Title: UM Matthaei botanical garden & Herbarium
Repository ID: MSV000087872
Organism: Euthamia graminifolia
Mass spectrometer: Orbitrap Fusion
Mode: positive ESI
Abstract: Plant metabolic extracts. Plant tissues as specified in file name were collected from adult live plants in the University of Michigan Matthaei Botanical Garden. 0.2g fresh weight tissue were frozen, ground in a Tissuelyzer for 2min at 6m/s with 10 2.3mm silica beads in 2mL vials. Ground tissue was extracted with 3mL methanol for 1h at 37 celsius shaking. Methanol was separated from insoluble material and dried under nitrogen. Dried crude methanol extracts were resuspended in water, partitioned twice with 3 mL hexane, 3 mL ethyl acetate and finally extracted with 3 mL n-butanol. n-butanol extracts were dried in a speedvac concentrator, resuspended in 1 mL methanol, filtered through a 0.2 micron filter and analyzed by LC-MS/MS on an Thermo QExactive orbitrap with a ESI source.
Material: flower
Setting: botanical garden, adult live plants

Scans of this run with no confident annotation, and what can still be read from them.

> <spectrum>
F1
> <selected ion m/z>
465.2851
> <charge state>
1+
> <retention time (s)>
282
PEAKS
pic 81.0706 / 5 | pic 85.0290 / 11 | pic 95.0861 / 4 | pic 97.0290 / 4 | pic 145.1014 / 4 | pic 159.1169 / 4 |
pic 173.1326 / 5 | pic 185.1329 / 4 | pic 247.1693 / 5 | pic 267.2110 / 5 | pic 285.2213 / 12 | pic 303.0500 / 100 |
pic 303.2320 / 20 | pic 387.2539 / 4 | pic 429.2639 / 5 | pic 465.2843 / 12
Best ion formula, uncertain: C26H41O7+. Some main peaks are unassigned, so the spectrum may be mixed.

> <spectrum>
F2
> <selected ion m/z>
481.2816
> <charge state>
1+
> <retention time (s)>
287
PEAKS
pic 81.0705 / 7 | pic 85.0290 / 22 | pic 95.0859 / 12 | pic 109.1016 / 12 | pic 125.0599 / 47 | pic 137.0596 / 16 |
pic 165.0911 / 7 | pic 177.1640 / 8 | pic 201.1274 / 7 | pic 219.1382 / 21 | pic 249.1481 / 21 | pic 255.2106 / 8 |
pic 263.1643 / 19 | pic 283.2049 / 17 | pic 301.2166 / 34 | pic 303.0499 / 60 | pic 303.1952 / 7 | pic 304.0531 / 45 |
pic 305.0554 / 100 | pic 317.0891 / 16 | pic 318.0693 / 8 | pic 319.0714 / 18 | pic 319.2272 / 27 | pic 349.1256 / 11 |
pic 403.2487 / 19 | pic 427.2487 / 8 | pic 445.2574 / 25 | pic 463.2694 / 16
Likely formula C26H40O8 ([M+H]+, ion C26H41O8+). This scan alone may not settle the call.
Annotated peaks: 81.0705 = C6H9+; 85.0290 = C4H5O2+; 95.0859 = C7H11+; 109.1016 = C8H13+; 125.0599 = C7H9O2+; 137.0596 = C8H9O2+; 165.0911 = C10H13O2+; 177.1640 = C13H21+; 201.1274 = C14H17O+; 219.1382 = C14H19O2+; 249.1481 = C15H21O3+; 255.2106 = C19H27+; 263.1643 = C16H23O3+; 283.2049 = C20H27O+; 301.2166 = C20H29O2+; 303.1952 = C19H27O3+; 319.2272 = C20H31O3+; 403.2487 = C24H35O5+ (C2H6O3 lost); 427.2487 = C26H35O5+ (3 H2O lost); 445.2574 = C26H37O6+ (2 H2O lost); 463.2694 = C26H39O7+ (H2O lost)

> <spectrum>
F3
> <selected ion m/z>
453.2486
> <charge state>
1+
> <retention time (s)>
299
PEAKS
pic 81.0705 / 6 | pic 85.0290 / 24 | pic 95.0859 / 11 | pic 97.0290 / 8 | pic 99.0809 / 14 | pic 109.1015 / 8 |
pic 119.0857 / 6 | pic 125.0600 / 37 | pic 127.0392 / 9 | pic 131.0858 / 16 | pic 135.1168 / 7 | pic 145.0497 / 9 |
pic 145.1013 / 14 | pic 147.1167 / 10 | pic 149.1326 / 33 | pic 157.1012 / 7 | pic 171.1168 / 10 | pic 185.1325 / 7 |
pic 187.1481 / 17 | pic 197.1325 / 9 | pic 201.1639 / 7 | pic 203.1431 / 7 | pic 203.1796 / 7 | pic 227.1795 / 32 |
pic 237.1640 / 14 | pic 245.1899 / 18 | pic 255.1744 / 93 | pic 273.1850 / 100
Likely formula C24H36O8 ([M+H]+, ion C24H37O8+).
Annotated peaks: 81.0705 = C6H9+; 85.0290 = C4H5O2+; 95.0859 = C7H11+; 97.0290 = C5H5O2+; 99.0809 = C6H11O+; 109.1015 = C8H13+; 119.0857 = C9H11+; 125.0600 = C7H9O2+; 127.0392 = C6H7O3+; 131.0858 = C10H11+; 135.1168 = C10H15+; 145.0497 = C6H9O4+; 145.1013 = C11H13+; 147.1167 = C11H15+; 149.1326 = C11H17+; 157.1012 = C12H13+; 171.1168 = C13H15+; 185.1325 = C14H17+; 187.1481 = C14H19+; 197.1325 = C15H17+; 201.1639 = C15H21+; 203.1431 = C14H19O+; 203.1796 = C15H23+; 227.1795 = C17H23+; 237.1640 = C18H21+; 245.1899 = C17H25O+; 255.1744 = C18H23O+; 273.1850 = C18H25O2+

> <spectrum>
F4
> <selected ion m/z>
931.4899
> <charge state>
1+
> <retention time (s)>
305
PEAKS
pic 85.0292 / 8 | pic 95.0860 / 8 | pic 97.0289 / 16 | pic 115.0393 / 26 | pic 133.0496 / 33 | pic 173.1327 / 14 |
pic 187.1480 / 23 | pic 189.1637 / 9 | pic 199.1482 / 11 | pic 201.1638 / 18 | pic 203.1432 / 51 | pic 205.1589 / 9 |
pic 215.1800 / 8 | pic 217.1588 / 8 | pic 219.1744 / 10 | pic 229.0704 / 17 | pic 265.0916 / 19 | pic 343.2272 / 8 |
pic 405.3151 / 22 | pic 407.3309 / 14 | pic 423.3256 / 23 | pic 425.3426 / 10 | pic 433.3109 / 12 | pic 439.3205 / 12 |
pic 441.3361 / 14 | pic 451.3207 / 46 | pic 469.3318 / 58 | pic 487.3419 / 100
[M+H]+ of C46H74O19; a weak lead is CC1(C)CCC2(C(=O)OC3OCC(O)C(O)C3O)C(OC3OC(CO)C(O)C(O)C3OC3OCC(O)C(O)C3O)CC3(C)C(=CCC4C5(C)CC(O)C(O)C(C)(CO)C5CCC43C)C2C1 or something close to it.
Annotated peaks: 85.0292 = C4H5O2+; 95.0860 = C7H11+; 97.0289 = C5H5O2+; 115.0393 = C5H7O3+; 133.0496 = C5H9O4+; 173.1327 = C13H17+; 187.1480 = C14H19+; 189.1637 = C14H21+; 199.1482 = C15H19+; 201.1638 = C15H21+; 203.1432 = C14H19O+; 205.1589 = C14H21O+; 215.1800 = C16H23+; 217.1588 = C15H21O+; 219.1744 = C15H23O+; 229.0704 = C10H13O6+; 265.0916 = C10H17O8+; 343.2272 = C22H31O3+; 405.3151 = C29H41O+; 407.3309 = C29H43O+; 423.3256 = C29H43O2+; 425.3426 = C29H45O2+; 433.3109 = C30H41O2+; 439.3205 = C29H43O3+; 441.3361 = C29H45O3+; 451.3207 = C30H43O3+; 469.3318 = C30H45O4+; 487.3419 = C30H47O5+

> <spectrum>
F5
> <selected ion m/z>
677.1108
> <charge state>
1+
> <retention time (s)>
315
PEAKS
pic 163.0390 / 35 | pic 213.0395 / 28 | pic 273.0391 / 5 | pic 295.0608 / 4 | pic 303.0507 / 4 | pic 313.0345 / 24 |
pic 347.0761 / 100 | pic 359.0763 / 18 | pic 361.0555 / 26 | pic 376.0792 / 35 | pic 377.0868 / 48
Best ion formula, uncertain: C31H26NaO16+. Another ion of the same compound would help confirm this.
Annotated peaks: 163.0390 = C9H7O3+; 213.0395 = C9H9O6+; 273.0391 = C14H9O6+; 295.0608 = C17H11O5+; 303.0507 = C15H11O7+; 313.0345 = C16H9O7+; 347.0761 = C17H15O8+; 359.0763 = C18H15O8+; 361.0555 = C17H13O9+; 376.0792 = C18H16O9+•; 377.0868 = C18H17O9+

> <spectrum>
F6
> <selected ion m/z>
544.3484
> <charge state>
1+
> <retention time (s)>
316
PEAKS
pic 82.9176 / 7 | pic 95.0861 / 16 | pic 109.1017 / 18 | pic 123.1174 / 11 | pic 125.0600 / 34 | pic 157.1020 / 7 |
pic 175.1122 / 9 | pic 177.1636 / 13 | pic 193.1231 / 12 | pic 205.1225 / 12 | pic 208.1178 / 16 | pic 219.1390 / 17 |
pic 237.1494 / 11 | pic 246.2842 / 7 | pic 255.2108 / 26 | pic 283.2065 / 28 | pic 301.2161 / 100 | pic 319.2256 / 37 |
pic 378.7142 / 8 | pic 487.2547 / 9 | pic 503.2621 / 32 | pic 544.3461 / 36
Fragments with one fitting formula: 125.0600 C7H9O2+, 123.1174 C9H15+, 109.1017 C8H13+, 95.0861 C7H11+.

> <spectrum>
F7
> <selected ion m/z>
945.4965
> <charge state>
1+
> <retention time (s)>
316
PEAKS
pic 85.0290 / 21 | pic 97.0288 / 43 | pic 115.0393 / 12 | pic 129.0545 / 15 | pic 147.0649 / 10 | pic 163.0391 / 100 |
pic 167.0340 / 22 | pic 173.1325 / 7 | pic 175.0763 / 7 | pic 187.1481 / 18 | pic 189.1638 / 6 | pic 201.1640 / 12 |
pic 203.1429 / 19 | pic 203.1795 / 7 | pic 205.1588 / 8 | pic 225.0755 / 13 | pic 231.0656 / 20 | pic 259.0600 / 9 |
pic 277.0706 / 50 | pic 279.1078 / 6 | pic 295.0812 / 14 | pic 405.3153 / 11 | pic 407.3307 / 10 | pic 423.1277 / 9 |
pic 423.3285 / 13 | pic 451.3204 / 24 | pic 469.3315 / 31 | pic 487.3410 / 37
Best ion formula, uncertain: C47H75O19+. What was isolated is the M+2 isotope of that ion.

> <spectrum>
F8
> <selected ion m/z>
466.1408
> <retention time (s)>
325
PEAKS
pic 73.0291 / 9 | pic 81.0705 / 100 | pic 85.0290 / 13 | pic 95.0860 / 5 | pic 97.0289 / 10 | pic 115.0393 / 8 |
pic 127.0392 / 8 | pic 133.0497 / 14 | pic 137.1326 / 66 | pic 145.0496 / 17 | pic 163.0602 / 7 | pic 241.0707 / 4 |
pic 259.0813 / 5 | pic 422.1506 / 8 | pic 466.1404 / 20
Ranked ion formulas (unconfirmed): C14H28NO16+, score 0.71. The first would be C14H24O16 as [M+NH4]+. If C14H28NO16+: fragment formulas: 422.1506 C13H28NO14+, 259.0813 C11H15O7+, 241.0707 C11H13O6+, 163.0602 C6H11O5+, 145.0496 C6H9O4+, 137.1326 C10H17+, 133.0497 C5H9O4+, 127.0392 C6H7O3+, 115.0393 C5H7O3+, 97.0289 C5H5O2+, 95.0860 C7H11+, 85.0290 C4H5O2+, 81.0705 C6H9+, 73.0291 C3H5O2+.
